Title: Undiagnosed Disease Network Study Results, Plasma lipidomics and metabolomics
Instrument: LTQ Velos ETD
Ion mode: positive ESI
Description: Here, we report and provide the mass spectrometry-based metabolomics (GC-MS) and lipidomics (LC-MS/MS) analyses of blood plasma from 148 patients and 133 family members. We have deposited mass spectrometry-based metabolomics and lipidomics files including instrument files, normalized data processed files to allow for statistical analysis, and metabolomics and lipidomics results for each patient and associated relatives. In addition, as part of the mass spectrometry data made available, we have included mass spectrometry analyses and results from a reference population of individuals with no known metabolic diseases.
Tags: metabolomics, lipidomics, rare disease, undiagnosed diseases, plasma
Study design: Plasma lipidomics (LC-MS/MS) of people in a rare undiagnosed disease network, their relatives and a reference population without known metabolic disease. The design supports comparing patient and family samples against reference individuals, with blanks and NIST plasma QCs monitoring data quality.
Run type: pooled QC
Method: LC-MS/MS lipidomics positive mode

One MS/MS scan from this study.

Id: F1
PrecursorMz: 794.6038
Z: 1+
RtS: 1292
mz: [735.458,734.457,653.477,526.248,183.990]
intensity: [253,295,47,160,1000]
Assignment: Tentative composition C46H85NO7P+. Much of the strong signal is not assigned to this ion.
